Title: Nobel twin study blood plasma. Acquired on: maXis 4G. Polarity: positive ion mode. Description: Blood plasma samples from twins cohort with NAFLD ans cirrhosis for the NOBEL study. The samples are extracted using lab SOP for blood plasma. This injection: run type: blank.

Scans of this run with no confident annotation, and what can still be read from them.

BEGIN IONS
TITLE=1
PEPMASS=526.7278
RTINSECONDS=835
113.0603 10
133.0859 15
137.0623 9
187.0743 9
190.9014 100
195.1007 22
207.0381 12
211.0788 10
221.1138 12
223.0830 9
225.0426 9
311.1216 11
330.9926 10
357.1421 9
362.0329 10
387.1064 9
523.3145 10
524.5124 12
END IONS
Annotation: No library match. No formula scored well. Fragments with one fitting formula: 113.0603 C6H9O2+.

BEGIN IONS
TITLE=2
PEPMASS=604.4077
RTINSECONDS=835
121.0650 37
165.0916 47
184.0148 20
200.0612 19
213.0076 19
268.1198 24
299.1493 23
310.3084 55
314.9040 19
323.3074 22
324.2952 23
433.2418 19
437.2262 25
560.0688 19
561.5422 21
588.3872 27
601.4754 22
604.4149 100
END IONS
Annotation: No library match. No formula scored well. Fragments with one fitting formula: 165.0916 C10H13O2+, 121.0650 C8H9O+.

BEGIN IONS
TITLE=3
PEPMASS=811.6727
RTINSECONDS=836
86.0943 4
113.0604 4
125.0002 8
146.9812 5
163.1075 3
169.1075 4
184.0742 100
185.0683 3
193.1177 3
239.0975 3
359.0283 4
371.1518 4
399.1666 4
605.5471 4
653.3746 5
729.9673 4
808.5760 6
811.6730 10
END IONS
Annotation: Tentative composition C47H92N2O6P+. Likely class: Sphingolipids. Confidence 0.57.
Peaks:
125.0002 C2H6O4P+
184.0742 C5H15NO4P+
811.6730 C47H92N2O6P+ (precursor)

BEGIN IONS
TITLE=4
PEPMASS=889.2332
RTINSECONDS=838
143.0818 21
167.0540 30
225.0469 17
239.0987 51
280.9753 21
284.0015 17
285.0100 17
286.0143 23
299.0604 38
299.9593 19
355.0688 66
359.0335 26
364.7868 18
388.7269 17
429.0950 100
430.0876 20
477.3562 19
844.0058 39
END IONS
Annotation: Reads as siloxane background ion. A better scan would help confirm this. Confidence 0.93.

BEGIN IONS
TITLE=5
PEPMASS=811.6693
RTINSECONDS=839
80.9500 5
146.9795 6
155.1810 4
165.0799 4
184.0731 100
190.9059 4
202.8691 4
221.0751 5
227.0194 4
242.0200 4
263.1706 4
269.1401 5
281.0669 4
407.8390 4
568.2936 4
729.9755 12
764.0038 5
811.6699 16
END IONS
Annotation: C47H92N2O6P+; most likely C47H91N2O6P as [M+H]+. No structure assigned. Confidence 0.83.
Peaks:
184.0731 C5H15NO4P+
242.0200 C9H9NO5P+
811.6699 C47H92N2O6P+ (precursor)

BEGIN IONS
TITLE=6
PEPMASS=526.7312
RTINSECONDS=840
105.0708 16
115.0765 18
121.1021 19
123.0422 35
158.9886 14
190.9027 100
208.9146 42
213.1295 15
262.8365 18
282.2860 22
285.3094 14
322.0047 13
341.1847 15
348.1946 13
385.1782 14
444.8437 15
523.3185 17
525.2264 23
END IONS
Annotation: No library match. No formula scored well.

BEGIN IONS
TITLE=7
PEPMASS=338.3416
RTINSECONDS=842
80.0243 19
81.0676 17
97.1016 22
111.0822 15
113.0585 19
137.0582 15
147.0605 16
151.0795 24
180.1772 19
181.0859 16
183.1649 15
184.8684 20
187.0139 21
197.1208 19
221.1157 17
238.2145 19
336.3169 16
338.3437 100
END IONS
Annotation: Tentative composition C22H44NO+. A better scan would help confirm this. Some main peaks are unassigned, so the spectrum may be mixed.

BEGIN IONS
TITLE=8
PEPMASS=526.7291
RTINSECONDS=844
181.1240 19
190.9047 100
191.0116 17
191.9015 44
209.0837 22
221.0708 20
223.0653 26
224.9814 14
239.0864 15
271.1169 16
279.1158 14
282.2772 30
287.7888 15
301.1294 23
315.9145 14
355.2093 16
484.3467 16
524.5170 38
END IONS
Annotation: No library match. No formula scored well.

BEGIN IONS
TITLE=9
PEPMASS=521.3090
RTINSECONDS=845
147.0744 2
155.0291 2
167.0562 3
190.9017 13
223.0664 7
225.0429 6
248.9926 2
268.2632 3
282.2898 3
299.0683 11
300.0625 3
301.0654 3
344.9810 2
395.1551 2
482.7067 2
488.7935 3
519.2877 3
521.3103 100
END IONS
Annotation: Reads as siloxane background ion. A better scan would help confirm this. Confidence 0.93.

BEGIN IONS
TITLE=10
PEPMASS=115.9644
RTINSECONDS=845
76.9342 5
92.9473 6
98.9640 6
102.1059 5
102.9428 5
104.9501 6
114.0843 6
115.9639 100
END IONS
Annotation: Reads as inorganic or metal-containing ion. Confidence 0.65.

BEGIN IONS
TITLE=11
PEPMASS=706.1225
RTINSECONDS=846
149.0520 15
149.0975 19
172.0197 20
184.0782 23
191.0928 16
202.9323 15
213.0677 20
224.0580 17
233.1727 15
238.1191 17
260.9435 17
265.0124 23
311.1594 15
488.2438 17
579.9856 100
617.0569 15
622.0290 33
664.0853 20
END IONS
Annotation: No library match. No formula scored well.

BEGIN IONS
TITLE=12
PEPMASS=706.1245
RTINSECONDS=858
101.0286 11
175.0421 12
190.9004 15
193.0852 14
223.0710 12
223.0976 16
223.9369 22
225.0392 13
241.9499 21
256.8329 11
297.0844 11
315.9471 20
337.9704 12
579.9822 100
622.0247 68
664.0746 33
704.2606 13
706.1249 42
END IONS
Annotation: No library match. No formula scored well. Neutral losses: C3H6 to 664.0746.

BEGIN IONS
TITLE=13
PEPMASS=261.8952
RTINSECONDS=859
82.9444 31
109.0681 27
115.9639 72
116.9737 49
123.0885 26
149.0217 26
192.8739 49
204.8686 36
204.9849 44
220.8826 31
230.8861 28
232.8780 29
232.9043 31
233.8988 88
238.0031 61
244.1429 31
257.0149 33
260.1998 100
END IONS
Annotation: Reads as inorganic or metal-containing ion. Confidence 0.65.

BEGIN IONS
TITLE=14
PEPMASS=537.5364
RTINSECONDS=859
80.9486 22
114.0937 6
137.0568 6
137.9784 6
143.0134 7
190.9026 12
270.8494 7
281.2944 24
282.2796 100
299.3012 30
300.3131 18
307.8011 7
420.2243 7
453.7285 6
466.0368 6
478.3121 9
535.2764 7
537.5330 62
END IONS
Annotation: C34H69N2O2+; most likely C34H68N2O2 as [M+H]+. No structure assigned. Likely class: Fatty Acyls. Confidence 0.80.
Peaks:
281.2944 C18H37N2+
282.2796 C18H36NO+
537.5330 C34H69N2O2+ (precursor)
Chance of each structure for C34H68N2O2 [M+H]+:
N-[2-(hexadecanoylamino)ethyl]hexadecanamide, CCCCCCCCCCCCCCCC(=O)NCCNC(=O)CCCCCCCCCCCCCCC: 0.38
2-hexyl-N-[2-(2-hexyldecanoylamino)ethyl]decanamide, CCCCCCCCC(CCCCCC)C(=O)NCCNC(=O)C(CCCCCC)CCCCCCCC: 0.05
other: 0.57

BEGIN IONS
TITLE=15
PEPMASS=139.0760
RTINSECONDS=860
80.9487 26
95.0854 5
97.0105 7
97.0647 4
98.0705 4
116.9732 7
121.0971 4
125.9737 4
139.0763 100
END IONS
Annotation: Tentative composition C8H11O2+. A better scan would help confirm this.

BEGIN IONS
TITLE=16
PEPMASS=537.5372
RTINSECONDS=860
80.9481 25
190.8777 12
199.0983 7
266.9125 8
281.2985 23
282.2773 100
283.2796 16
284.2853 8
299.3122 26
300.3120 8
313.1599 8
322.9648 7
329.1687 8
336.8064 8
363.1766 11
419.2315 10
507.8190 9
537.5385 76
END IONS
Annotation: Tentative composition C34H69N2O2+. A better scan would help confirm this.

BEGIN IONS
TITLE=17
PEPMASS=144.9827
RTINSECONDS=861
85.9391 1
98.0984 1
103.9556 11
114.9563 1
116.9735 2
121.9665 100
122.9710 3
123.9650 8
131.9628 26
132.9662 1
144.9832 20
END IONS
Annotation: Reads as inorganic or metal-containing ion. Confidence 0.80.

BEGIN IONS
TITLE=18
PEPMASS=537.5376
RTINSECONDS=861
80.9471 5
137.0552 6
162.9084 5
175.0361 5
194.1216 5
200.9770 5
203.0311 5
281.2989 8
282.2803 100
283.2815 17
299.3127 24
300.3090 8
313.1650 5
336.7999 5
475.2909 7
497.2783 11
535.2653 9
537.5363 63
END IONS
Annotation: Tentative composition C34H69N2O2+. A better scan would help confirm this. Confidence 0.73.
Peaks:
282.2803 C18H36NO+
537.5363 C34H69N2O2+ (precursor)
Chance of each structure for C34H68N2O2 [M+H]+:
N-[2-(hexadecanoylamino)ethyl]hexadecanamide, CCCCCCCCCCCCCCCC(=O)NCCNC(=O)CCCCCCCCCCCCCCC: 0.24
2-hexyl-N-[2-(2-hexyldecanoylamino)ethyl]decanamide, CCCCCCCCC(CCCCCC)C(=O)NCCNC(=O)C(CCCCCC)CCCCCCCC: 0.05
other: 0.71

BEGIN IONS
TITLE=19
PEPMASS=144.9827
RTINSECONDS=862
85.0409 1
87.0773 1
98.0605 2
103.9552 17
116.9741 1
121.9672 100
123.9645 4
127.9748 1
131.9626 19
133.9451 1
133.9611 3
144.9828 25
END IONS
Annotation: Reads as inorganic or metal-containing ion. Confidence 0.80.

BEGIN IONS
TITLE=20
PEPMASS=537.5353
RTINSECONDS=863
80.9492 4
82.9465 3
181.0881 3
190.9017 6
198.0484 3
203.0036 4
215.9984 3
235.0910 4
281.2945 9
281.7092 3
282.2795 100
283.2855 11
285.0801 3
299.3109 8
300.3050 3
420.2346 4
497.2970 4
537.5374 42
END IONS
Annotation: [M+H]+ of C34H68N2O2; a weak lead is N-[2-(hexadecanoylamino)ethyl]hexadecanamide, CCCCCCCCCCCCCCCC(=O)NCCNC(=O)CCCCCCCCCCCCCCC or something close to it. Confidence 0.65.
Peaks:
281.2945 C18H37N2+
282.2795 C18H36NO+
537.5374 C34H69N2O2+ (precursor)
Chance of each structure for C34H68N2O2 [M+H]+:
N-[2-(hexadecanoylamino)ethyl]hexadecanamide, CCCCCCCCCCCCCCCC(=O)NCCNC(=O)CCCCCCCCCCCCCCC: 0.65
other: 0.35

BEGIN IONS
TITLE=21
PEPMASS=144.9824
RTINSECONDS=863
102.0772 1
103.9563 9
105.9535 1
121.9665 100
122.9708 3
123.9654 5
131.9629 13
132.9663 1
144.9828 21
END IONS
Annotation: Reads as inorganic or metal-containing ion. A better scan would help confirm this. Confidence 0.74.

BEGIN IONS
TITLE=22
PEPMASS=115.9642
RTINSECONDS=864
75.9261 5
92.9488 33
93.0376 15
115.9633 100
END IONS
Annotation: Reads as inorganic or metal-containing ion. A better scan would help confirm this. Confidence 0.78.

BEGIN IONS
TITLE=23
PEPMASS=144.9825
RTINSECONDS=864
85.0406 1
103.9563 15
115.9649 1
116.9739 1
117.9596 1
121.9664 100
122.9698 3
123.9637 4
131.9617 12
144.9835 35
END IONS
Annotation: Reads as inorganic or metal-containing ion. A better scan would help confirm this. Confidence 0.74.

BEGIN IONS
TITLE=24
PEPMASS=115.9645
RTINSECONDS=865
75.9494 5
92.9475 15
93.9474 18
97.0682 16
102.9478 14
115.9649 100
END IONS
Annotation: Reads as inorganic or metal-containing ion. Confidence 0.65.

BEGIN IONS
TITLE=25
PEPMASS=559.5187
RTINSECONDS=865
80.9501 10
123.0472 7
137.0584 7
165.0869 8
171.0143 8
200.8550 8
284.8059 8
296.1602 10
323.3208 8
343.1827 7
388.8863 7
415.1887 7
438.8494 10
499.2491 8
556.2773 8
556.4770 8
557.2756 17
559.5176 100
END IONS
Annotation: Tentative composition C34H68N2NaO2+. Another ion of the same compound would help confirm this.
